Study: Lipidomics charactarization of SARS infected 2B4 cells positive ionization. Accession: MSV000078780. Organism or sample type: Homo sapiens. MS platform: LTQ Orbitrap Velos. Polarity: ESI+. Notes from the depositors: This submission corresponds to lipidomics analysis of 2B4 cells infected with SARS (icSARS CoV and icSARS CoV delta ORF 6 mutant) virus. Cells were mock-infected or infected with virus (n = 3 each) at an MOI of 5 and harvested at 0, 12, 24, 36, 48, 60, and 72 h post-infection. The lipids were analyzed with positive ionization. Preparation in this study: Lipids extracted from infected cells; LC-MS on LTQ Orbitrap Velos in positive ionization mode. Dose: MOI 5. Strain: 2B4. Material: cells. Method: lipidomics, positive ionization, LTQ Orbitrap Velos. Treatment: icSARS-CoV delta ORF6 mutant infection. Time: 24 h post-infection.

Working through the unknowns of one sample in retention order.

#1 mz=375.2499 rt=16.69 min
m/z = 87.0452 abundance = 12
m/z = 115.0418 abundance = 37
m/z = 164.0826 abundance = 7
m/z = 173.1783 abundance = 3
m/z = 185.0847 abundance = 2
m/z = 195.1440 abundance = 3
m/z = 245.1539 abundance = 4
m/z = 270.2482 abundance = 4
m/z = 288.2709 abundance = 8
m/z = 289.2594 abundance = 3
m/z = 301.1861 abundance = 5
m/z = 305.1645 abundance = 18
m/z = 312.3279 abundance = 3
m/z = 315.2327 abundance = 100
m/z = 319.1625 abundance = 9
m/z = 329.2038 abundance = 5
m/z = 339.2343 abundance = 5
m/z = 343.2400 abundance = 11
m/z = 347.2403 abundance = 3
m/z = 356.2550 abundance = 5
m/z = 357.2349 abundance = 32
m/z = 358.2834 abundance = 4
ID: Tentative composition C21H36NaO4+.

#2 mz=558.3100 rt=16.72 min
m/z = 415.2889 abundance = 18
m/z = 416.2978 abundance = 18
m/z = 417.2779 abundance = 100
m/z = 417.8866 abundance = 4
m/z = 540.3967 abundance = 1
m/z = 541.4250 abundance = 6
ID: No annotation.

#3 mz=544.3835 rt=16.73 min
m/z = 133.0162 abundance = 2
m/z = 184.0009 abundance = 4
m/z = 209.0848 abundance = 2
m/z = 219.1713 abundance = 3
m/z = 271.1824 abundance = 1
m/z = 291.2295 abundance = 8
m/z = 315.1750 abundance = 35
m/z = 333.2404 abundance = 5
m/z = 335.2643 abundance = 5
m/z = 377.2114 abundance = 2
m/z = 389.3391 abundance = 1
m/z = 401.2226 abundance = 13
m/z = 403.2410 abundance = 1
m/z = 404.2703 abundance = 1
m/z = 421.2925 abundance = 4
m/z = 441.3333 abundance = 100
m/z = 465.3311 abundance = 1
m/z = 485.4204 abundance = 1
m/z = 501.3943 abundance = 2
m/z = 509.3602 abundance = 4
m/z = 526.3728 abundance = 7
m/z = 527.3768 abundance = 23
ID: Tentative composition C29H54NO8+. This scan alone may not settle the call.

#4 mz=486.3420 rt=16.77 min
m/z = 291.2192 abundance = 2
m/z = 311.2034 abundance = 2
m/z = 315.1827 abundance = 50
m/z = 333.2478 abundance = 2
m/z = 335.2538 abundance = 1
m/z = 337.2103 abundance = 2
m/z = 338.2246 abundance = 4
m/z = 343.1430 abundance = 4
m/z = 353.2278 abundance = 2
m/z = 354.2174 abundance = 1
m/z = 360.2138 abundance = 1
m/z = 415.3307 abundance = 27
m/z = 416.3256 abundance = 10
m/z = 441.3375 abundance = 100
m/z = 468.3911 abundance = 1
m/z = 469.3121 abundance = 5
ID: Tentative composition C26H48NO7+. This scan alone may not settle the call. Much of the strong signal is not assigned to this ion.

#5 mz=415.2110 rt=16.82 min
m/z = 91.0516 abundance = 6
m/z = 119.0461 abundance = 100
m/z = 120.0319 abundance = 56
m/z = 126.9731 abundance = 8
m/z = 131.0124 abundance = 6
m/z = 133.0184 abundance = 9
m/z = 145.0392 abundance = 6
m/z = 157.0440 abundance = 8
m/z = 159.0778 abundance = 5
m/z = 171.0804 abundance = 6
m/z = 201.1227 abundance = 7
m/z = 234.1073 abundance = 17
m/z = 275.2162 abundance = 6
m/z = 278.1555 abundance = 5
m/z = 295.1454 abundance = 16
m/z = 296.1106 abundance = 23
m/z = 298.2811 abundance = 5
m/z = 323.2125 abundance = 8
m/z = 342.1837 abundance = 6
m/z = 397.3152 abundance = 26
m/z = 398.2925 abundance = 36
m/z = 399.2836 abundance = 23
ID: Tentative composition C24H31O6+. This scan alone may not settle the call. Much of the strong signal is not assigned to this ion.

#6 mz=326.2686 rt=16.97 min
m/z = 95.0487 abundance = 13 annotation = C6H7O+
m/z = 121.0647 abundance = 50 annotation = C8H9O+
m/z = 123.1174 abundance = 4 annotation = C9H15+
m/z = 135.0794 abundance = 6 annotation = C9H11O+
m/z = 144.8866 abundance = 4
m/z = 153.9834 abundance = 5
m/z = 165.0906 abundance = 32 annotation = C10H13O2+
m/z = 166.8237 abundance = 5
m/z = 183.1014 abundance = 100 annotation = C10H15O3+
m/z = 192.9263 abundance = 5
m/z = 197.9450 abundance = 5
m/z = 234.8266 abundance = 5
m/z = 237.2714 abundance = 5
m/z = 241.2168 abundance = 5 annotation = C15H29O2+ loss of C4H7NO
m/z = 251.3052 abundance = 6
m/z = 270.1760 abundance = 8
m/z = 308.2080 abundance = 14
ID: Tentative composition C19H36NO3+. Confidence 0.57.
Chance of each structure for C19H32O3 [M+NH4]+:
- 27% 2-[2-(4-nonylphenoxy)ethoxy]ethanol, CCCCCCCCCc1ccc(OCCOCCO)cc1
- 73% other

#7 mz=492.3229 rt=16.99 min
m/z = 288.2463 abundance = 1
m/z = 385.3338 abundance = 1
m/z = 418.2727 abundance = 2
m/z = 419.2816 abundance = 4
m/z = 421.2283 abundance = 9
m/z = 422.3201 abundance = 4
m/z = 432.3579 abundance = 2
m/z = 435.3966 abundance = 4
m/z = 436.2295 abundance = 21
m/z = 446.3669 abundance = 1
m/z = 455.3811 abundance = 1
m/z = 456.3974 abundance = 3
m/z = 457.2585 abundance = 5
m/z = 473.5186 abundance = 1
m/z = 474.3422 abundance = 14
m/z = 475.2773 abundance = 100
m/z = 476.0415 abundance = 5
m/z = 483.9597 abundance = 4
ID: Tentative composition C28H47NO4P+. This ion alone may not settle the call. Much of the strong signal is not assigned to this ion.

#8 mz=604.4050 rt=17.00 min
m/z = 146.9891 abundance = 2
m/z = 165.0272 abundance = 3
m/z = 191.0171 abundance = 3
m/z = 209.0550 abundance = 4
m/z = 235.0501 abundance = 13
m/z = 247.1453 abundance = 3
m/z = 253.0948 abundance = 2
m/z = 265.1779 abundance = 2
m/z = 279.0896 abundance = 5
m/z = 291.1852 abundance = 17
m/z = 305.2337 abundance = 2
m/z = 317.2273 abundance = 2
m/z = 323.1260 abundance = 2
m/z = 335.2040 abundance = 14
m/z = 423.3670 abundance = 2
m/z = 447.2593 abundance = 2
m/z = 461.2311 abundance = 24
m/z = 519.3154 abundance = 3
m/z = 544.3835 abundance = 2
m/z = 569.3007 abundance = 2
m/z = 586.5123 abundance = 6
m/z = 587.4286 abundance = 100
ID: Tentative composition C31H58NO10+. This scan alone may not settle the call. Much of the strong signal is not assigned to this ion.

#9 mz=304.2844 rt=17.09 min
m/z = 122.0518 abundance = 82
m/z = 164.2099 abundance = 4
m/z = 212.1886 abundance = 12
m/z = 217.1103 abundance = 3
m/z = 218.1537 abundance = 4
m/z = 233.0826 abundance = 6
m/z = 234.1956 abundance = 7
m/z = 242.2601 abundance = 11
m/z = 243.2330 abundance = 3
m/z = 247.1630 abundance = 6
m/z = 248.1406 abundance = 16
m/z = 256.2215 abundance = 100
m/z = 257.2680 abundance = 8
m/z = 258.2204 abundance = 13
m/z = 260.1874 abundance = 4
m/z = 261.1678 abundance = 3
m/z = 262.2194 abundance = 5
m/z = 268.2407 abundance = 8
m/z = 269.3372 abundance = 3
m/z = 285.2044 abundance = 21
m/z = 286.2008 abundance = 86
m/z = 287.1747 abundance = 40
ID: Tentative composition C17H38NO3+. Much of the strong signal is not assigned to this ion.

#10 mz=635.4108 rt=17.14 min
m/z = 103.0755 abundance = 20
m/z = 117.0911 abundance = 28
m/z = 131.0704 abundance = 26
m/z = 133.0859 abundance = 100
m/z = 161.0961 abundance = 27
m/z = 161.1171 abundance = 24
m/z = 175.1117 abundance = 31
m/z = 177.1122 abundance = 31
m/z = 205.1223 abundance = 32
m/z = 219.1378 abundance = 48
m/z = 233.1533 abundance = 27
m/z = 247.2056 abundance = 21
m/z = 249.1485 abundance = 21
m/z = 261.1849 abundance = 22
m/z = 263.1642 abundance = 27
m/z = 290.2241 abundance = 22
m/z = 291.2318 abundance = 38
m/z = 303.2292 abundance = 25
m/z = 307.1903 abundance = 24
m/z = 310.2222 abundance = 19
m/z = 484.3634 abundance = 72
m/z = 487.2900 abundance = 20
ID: Fragments with one fitting formula: 161.1171 C8H17O3+, 133.0859 C6H13O3+, 131.0704 C6H11O3+, 117.0911 C6H13O2+, 103.0755 C5H11O2+. Ranked ion formulas (unconfirmed): C31H59N2O11+, score 0.17.

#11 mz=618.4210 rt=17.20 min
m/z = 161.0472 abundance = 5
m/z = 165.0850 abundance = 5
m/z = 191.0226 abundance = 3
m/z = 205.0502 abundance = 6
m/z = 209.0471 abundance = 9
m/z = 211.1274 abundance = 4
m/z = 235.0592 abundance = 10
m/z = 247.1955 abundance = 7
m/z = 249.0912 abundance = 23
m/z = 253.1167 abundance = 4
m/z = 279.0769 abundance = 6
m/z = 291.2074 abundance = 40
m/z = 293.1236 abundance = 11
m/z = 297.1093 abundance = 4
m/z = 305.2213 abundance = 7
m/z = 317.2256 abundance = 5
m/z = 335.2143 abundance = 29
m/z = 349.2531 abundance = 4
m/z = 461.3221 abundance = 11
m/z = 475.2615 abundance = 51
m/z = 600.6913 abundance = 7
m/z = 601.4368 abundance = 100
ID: Tentative composition C32H60NO10+. This scan alone may not settle the call. Much of the strong signal is not assigned to this ion.

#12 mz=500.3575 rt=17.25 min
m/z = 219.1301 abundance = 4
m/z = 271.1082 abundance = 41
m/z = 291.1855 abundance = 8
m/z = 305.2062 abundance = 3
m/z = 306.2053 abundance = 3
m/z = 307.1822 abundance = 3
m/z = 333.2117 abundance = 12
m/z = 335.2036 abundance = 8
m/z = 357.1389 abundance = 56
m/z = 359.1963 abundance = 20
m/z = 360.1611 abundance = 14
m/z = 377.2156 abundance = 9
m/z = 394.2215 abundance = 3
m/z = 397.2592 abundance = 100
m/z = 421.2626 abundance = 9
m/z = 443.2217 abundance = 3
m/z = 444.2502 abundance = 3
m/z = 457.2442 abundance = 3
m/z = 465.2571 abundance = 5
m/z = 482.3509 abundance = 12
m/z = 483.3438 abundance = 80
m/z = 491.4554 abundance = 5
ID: Tentative composition C27H50NO7+. Much of the strong signal is not assigned to this ion.

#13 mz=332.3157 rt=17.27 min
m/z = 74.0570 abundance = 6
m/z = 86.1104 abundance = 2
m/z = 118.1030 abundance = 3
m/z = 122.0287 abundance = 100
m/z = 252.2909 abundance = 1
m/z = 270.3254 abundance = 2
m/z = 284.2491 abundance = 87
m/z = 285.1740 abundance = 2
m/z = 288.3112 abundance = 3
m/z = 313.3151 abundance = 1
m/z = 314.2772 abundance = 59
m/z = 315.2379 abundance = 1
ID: Tentative composition C19H42NO3+. This scan alone may not settle the call. Much of the strong signal is not assigned to this ion.

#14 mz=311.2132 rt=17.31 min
m/z = 95.0854 abundance = 1
m/z = 97.1008 abundance = 1
m/z = 109.1011 abundance = 2
m/z = 135.0439 abundance = 1
m/z = 161.0958 abundance = 2
m/z = 199.0879 abundance = 20 annotation = C10H16O2P+
m/z = 241.0863 abundance = 1
m/z = 255.0970 abundance = 1
m/z = 255.1505 abundance = 100 annotation = C14H24O2P+ loss of C4H8
m/z = 293.1896 abundance = 2
ID: C18H32O2P+; most likely C18H31O2P as [M+H]+. No structure assigned. Confidence 0.79.
Chance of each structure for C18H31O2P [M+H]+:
- 15% CC(C)(C)c1cc(C(C)(C)C)c(OPO)c(C(C)(C)C)c1 (in silico)
- 85% other

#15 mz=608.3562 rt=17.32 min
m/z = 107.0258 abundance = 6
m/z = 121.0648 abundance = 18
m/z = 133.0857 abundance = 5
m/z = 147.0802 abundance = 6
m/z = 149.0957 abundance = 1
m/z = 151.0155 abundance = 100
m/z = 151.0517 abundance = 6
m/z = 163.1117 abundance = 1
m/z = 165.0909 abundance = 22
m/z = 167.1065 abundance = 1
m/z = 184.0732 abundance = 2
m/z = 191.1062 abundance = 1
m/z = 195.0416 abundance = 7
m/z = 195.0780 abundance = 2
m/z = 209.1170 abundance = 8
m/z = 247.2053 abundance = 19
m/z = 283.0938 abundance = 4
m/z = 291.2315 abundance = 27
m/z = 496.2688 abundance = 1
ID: Fragments with one fitting formula: 133.0857 C6H13O3+, 121.0648 C8H9O+. Ranked ion formulas (unconfirmed): C29H55NO10P+, score 0.31.

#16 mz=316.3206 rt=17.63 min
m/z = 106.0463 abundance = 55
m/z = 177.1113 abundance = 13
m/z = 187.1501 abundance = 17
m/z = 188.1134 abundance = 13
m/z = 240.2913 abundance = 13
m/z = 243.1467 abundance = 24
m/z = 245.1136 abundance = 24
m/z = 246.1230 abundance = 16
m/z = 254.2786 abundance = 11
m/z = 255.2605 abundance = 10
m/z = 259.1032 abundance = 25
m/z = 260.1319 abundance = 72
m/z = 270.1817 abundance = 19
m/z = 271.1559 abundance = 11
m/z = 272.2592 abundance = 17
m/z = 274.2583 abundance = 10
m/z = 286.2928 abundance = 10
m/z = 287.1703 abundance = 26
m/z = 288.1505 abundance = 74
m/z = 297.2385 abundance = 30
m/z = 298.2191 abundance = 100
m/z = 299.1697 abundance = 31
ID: Tentative composition C19H42NO2+. Much of the strong signal is not assigned to this ion.

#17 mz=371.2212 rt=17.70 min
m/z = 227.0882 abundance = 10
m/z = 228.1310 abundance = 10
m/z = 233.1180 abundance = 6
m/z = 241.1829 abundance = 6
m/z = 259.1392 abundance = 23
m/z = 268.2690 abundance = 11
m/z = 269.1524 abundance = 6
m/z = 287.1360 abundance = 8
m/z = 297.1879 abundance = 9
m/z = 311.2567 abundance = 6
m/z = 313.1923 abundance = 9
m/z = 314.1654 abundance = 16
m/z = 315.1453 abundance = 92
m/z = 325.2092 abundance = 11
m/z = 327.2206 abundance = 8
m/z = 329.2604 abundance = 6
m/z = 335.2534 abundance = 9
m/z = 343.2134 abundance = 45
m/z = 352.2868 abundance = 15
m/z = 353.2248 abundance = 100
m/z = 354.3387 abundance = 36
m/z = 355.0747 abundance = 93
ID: Tentative composition C23H31O4+. This scan alone may not settle the call. Much of the strong signal is not assigned to this ion.

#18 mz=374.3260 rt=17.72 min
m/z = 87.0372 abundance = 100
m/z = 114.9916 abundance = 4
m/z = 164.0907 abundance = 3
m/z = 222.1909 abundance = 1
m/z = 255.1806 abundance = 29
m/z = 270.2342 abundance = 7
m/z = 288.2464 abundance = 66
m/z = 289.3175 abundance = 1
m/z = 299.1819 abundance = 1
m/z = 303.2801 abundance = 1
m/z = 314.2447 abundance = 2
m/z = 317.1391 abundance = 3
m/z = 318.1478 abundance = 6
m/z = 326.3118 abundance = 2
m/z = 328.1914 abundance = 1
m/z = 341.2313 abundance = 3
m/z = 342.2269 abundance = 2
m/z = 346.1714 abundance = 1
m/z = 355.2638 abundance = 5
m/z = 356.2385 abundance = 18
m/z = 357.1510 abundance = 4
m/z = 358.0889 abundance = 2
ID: Ion formula C21H44NO4+; adduct and structure open. This scan alone may not settle the call. Much of the strong signal is not assigned to this ion.

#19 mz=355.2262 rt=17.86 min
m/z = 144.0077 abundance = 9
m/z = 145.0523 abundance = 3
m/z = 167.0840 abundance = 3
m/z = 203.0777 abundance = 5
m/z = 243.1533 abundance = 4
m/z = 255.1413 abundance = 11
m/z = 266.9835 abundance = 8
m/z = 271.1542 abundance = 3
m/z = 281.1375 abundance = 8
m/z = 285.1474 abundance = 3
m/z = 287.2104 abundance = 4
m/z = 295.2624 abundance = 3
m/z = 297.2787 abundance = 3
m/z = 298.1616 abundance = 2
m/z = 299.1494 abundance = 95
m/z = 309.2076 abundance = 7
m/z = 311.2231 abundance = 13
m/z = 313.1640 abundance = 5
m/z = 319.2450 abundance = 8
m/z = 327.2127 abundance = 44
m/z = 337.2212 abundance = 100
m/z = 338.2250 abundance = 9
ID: Tentative composition C23H31O3+. Much of the strong signal is not assigned to this ion.

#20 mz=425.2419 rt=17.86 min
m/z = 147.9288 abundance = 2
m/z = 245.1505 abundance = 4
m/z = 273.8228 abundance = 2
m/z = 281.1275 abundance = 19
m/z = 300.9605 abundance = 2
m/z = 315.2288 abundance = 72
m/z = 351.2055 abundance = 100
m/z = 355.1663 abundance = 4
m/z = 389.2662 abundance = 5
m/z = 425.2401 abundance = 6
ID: Ranked ion formulas (unconfirmed): C25H33N2O4+, score 0.27; C21H39NaO5P+, score 0.11.

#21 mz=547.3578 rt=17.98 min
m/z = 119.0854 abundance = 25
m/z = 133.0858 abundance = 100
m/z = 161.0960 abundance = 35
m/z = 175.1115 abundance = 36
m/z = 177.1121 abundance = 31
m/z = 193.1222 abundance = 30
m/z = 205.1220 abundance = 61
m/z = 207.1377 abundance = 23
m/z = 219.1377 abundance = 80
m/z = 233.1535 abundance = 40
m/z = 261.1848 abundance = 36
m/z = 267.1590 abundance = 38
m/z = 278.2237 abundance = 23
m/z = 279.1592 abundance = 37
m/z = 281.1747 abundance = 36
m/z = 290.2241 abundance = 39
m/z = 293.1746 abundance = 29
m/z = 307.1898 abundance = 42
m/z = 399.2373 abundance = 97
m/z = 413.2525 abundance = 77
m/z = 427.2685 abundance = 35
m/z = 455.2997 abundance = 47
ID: Fragments with one fitting formula: 133.0858 C6H13O3+, 119.0854 C9H11+. Ranked ion formulas (unconfirmed): C27H51N2O9+, score 0.46.

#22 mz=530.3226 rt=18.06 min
m/z = 117.0476 abundance = 1
m/z = 209.0729 abundance = 1
m/z = 291.2145 abundance = 2
m/z = 335.2545 abundance = 2
m/z = 373.1811 abundance = 4
m/z = 387.2378 abundance = 11
m/z = 389.2926 abundance = 100 annotation = C24H39NO3+•
m/z = 389.9517 abundance = 5
m/z = 512.3535 abundance = 9
m/z = 513.3783 abundance = 15
ID: Likely the lipid LPE 22:4 (C27H48NO7P, [M+H]+). This scan alone may not settle the call. Confidence 0.77.
